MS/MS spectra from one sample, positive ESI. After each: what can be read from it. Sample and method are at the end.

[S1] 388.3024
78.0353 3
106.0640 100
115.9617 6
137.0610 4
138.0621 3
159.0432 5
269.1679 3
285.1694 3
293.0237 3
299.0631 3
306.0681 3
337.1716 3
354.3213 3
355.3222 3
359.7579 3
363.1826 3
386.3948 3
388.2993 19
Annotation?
Tentatively Gusperimus, N=C(N)NCCCCCCC(=O)NC(O)C(=O)NCCCCNCCCN (C17H37N7O3, [M+H]+). Eluted at 768 s.
Peak formulas, by exact mass: 106.0640: C7H8N+; 159.0432: C10H7O2+; 388.2993: C17H38N7O3+ (precursor)
Possible structures for C17H37N7O3 [M+H]+ (probability): 0.59 Gusperimus, N=C(N)NCCCCCCC(=O)NC(O)C(=O)NCCCCNCCCN; 0.41 other

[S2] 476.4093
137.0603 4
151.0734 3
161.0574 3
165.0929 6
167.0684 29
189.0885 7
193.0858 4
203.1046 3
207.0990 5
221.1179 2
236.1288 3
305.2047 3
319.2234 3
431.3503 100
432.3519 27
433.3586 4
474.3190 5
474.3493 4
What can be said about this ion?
Ion formula probably C30H54NO3+. A better scan would help confirm this. Eluted at 772 s.
Peak formulas, by exact mass: 167.0684: C9H11O3+; 431.3503: C28H47O3+

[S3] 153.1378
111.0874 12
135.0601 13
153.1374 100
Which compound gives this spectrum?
Ion formula probably C9H17N2+. A better scan would help confirm this. Eluted at 772 s.

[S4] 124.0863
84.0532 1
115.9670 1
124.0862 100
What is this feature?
The ion is C6H10N3+. A better scan would help confirm this. Eluted at 774 s.

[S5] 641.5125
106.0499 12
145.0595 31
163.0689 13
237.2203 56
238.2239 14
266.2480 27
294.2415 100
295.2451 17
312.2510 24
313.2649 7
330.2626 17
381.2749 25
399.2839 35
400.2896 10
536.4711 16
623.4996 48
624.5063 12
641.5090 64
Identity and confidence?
Likely formula C36H68N2O7 ([M+H]+, ion C36H69N2O7+). Eluted at 774 s.
Peak formulas, by exact mass: 106.0499: C3H8NO3+; 145.0595: C5H9N2O3+; 237.2203: C16H29O+; 294.2415: C18H32NO2+; 312.2510: C18H34NO3+; 330.2626: C18H36NO4+; 399.2839: C21H39N2O5+; 624.5063: C36H68N2O6+•; 641.5090: C36H69N2O7+ (precursor)
Possible structures for C36H68N2O7 [M+H]+ (probability): 0.14 Topostin D (D640), CCCCCCCCCCCCCC(CC(=O)NCC(=O)NC(CO)C(=O)O)OC(=O)CCCCCCCCCCCC(C)C; 0.14 CC(C)CCCCCCCCCCCC(=O)OC(CCCCCCCCCCC(C)C)CC(=O)NCC(=O)NC(CO)C(=O)O; 0.04 NAGlySer 15:0/16:0, CCCCCCCCCCCCCCC(=O)OC(CCCCCCCC)CCCCCCC(=O)NCC(=O)NC(CO)C(=O)O; 0.68 other

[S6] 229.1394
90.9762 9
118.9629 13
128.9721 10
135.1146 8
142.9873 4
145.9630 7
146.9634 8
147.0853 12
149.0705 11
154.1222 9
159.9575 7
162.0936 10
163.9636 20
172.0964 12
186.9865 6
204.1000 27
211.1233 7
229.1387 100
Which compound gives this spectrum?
No confident match or formula. Eluted at 775 s.

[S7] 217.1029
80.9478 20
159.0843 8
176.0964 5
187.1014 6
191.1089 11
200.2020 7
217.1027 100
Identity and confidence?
Likely inorganic or metal-containing ion. A better scan would help confirm this. Eluted at 778 s.

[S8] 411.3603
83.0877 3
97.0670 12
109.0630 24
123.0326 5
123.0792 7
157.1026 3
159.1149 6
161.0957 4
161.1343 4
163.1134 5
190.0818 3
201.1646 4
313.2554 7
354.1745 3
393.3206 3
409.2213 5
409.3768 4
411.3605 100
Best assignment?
Ion formula probably C29H47O+. A better scan would help confirm this. Eluted at 785 s.

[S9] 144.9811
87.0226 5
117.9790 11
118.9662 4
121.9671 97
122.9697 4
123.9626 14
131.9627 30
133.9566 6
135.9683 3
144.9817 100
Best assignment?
Likely inorganic or metal-containing ion. Eluted at 787 s.

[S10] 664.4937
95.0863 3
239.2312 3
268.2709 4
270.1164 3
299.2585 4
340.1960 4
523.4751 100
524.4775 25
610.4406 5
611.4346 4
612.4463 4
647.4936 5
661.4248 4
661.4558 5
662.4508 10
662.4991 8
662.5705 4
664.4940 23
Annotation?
The ion is C35H71NO8P+. A better scan would help confirm this. Eluted at 791 s.

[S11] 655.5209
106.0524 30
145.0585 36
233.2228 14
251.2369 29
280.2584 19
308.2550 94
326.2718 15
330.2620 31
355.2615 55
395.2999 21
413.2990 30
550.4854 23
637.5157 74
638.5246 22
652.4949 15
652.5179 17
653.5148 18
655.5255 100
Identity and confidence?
The ion is C37H71N2O7+. A better scan would help confirm this. Eluted at 795 s.

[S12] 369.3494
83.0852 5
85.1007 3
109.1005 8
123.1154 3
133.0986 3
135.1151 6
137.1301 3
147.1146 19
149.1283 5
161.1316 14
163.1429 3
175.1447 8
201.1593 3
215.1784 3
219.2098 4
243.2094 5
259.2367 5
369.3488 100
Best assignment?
Tentatively Cholesterol, CC(C)CCCC(C)C1CCC2C3CC=C4CC(O)CCC4(C)C3CCC12C (C27H46O, [M+H-H2O]+). Likely class: Steroids and steroid derivatives. Eluted at 798 s.
Peak formulas, by exact mass: 83.0852: C6H11+; 85.1007: C6H13+; 109.1005: C8H13+; 123.1154: C9H15+; 135.1151: C10H15+; 161.1316: C12H17+; 215.1784: C16H23+; 219.2098: C16H27+; 243.2094: C18H27+; 369.3488: C27H45+ (precursor)
Possible structures for C27H46O [M+H-H2O]+ (probability): 0.59 Cholesterol, CC(C)CCCC(C)C1CCC2C3CC=C4CC(O)CCC4(C)C3CCC12C; 0.41 other

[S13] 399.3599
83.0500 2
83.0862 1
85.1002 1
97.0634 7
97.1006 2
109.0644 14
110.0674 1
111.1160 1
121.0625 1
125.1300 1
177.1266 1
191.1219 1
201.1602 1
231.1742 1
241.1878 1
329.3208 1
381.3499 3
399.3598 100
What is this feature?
Likely formula C28H46O ([M+H]+, ion C28H47O+). Eluted at 802 s.
Peak formulas, by exact mass: 85.1002: C6H13+; 97.0634: C6H9O+; 97.1006: C7H13+; 109.0644: C7H9O+; 111.1160: C8H15+; 177.1266: C12H17O+; 231.1742: C16H23O+; 381.3499: C28H45+; 399.3598: C28H47O+ (precursor)
Possible structures for C28H46O [M+H]+ (probability): 0.19 CCC(C)CCCC(C)C1CCC2C3CCC4=CC(=O)CCC4(C)C3CCC12C; 0.15 campesta-7,22E-dien-3beta-ol, CC(C)C(C)C=CC(C)C1CCC2C3=CCC4CC(O)CCC4(C)C3CCC21C; 0.06 campest-4-en-3-one, CC(C)C(C)CCC(C)C1CCC2C3CCC4=CC(=O)CCC4(C)C3CCC12C; 0.03 CCC(CCCC(C)C)C1CCC2C3CCC4=CC(=O)CCC4(C)C3CCC12C; 0.57 other

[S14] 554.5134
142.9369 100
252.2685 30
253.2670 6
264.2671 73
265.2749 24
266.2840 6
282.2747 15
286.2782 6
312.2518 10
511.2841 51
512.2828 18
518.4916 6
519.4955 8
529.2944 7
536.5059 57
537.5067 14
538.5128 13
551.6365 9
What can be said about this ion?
The ion is C34H68NO4+. Eluted at 802 s.

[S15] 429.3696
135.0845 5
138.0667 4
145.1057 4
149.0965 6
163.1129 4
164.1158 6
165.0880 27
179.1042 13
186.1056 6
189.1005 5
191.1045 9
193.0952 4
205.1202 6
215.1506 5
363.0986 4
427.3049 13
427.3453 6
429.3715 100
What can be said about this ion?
Ion formula probably C29H49O2+. A better scan would help confirm this. Eluted at 803 s.

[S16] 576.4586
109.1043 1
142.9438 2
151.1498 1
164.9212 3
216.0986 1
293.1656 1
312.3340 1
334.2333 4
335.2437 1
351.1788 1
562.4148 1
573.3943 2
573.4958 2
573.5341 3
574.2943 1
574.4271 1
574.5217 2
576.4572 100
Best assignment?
Ion formula probably C33H63NNaO5+. This ion alone may not settle the call. Eluted at 807 s.

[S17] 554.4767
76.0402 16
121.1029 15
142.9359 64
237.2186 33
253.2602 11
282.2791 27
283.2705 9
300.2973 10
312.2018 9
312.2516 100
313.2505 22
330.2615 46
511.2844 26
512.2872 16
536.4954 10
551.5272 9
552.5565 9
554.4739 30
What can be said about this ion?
Ion formula probably C33H64NO5+. Eluted at 809 s.

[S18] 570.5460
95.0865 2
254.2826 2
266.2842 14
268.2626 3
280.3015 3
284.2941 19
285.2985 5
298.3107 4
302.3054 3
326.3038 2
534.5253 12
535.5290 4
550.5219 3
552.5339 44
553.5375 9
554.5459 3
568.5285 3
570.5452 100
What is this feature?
A weak lead: Cer 35:0;O3, C35H71NO4, [M+H]+. Eluted at 809 s.
Peak formulas, by exact mass: 254.2826: C17H36N+; 268.2626: C17H34NO+; 284.2941: C18H38NO+; 326.3038: C20H40NO2+; 552.5339: C35H70NO3+; 570.5452: C35H72NO4+ (precursor)

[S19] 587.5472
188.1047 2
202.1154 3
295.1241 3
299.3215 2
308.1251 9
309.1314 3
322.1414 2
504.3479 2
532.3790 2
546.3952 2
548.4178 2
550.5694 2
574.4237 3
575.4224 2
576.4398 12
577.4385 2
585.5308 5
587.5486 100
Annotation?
The ion is C36H72N2NaO2+. This ion alone may not settle the call. Eluted at 811 s.

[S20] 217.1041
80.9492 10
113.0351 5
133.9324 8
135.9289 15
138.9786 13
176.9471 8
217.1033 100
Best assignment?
Likely inorganic or metal-containing ion. A better scan would help confirm this. Eluted at 812 s.

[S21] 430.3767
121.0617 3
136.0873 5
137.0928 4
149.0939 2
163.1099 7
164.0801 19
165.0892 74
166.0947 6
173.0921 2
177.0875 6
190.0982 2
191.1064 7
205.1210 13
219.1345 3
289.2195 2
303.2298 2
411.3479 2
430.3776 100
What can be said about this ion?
Ion formula probably C29H49O2+. What was isolated is the M+1 isotope of that ion. Eluted at 815 s.

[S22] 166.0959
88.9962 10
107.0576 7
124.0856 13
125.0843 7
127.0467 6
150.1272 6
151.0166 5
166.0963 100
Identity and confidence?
Ion formula probably C8H12N3O+. A better scan would help confirm this. Eluted at 815 s.

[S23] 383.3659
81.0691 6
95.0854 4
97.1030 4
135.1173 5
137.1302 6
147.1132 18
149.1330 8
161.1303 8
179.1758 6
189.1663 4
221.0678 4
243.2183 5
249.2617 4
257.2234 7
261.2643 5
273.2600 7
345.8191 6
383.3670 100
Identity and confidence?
Ion formula probably C28H47+. Eluted at 817 s.

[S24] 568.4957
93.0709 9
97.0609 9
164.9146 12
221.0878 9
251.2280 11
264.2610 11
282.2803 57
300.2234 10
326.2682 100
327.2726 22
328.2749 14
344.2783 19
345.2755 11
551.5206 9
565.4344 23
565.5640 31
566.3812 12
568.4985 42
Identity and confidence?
Ion formula probably C34H66NO5+. A better scan would help confirm this. Eluted at 825 s.

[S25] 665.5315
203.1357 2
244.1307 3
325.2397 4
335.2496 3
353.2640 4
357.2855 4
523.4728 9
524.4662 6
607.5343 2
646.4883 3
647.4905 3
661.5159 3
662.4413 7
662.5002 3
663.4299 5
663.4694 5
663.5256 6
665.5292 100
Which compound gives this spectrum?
Ion formula probably C38H74NaO7+. This spectrum alone may not be enough to confirm it. Eluted at 826 s.

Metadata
Organism or sample type: Mus musculus
Mass spectrometer: maXis
Preparation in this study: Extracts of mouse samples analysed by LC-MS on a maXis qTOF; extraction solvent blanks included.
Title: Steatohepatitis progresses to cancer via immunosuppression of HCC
